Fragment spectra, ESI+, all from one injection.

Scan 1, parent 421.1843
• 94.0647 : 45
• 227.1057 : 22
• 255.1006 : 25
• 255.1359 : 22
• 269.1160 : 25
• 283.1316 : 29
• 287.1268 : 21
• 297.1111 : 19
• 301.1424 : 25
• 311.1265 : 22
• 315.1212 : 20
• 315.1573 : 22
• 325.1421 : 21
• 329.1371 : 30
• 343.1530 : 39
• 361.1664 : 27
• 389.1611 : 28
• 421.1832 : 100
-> Likely calcium adduct ion: CaC16H33N2O8+. Elutes at 8.2 min.

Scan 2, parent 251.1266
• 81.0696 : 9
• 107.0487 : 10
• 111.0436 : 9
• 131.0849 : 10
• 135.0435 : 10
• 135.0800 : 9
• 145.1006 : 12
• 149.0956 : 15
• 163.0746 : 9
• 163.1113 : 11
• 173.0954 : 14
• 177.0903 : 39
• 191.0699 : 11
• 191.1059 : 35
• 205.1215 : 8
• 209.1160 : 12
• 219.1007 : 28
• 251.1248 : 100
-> Losses from the precursor: CH4O to 219.1007, C2H2O to 209.1160, CH2O2 to 205.1215, C2H4O2 to 191.1059. Small ions: 163.1113 C11H15O+, 149.0956 C10H13O+, 145.1006 C11H13+, 135.0800 C9H11O+, 131.0849 C10H11+, 111.0436 C6H7O2+, 107.0487 C7H7O+, 81.0696 C6H9+. Formula candidates: C14H19O4+, score 0.89. If right, neutral C14H18O4, [M+H]+. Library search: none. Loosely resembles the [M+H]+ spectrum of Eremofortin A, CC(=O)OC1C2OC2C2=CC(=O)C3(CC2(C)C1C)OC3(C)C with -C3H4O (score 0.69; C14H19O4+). Elutes at 8.2 min.

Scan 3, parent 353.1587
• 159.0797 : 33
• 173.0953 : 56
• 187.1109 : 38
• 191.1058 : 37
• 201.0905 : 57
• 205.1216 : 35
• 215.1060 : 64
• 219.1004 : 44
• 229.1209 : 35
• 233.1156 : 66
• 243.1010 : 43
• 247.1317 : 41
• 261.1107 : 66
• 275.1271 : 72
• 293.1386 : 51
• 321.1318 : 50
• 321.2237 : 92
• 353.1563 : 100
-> Losses from the precursor: CH4O to 321.1318, C2H4O2 to 293.1386, C6H10O5 to 191.1058, C6H12O6 to 173.0953. Formula: undetermined. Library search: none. Elutes at 8.2 min.

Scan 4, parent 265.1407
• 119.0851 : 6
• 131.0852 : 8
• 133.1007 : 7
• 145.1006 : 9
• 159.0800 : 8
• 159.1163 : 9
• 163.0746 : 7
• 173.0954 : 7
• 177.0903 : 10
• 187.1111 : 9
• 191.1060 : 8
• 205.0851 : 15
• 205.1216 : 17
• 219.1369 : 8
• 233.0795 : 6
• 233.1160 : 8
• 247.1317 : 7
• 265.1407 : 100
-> Formula: undetermined. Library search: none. Elutes at 8.2 min.

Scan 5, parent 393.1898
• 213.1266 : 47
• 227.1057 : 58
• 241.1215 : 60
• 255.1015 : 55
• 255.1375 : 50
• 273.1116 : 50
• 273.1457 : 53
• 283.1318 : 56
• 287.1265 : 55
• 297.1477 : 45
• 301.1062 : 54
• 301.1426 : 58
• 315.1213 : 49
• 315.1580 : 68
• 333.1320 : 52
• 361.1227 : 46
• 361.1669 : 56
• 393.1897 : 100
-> Losses from the precursor: C6H12O6 to 213.1266. Likely formula C21H28O7 ([M+H]+, ion C21H29O7+). Elutes at 8.3 min.

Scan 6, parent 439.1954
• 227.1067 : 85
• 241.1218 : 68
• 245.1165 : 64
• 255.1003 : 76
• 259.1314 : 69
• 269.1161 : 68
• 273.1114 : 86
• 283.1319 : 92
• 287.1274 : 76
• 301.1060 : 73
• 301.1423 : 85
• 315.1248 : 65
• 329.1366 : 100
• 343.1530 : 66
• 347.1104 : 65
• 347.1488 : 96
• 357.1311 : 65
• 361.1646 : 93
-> Losses from the precursor: C6H12O6 to 259.1314. Likely formula C22H30O9 ([M+H]+, ion C22H31O9+). Elutes at 8.3 min.

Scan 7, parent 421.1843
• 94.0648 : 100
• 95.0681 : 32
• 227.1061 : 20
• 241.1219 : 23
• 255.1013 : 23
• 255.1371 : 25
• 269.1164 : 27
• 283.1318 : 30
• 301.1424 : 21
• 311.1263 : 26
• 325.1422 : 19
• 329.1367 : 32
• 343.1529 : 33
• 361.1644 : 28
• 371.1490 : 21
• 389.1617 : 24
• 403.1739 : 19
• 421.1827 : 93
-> Likely calcium adduct ion: CaC16H33N2O8+. Elutes at 8.3 min.

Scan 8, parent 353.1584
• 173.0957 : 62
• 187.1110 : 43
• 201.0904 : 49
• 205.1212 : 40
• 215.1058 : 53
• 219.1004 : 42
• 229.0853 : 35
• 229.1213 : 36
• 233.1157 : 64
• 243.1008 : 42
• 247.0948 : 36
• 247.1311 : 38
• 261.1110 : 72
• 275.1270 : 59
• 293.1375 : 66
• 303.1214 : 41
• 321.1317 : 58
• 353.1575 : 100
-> Losses from the precursor: CH4O to 321.1317, C2H4O2 to 293.1375, C6H12O6 to 173.0957. Likely formula C18H24O7 ([M+H]+, ion C18H25O7+). Elutes at 8.3 min.

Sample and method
Source given for the study: environmental samples
Material: algae extract 45% in marine DOM
Extract: PPL solid-phase extraction
Method: laboratory 16
Data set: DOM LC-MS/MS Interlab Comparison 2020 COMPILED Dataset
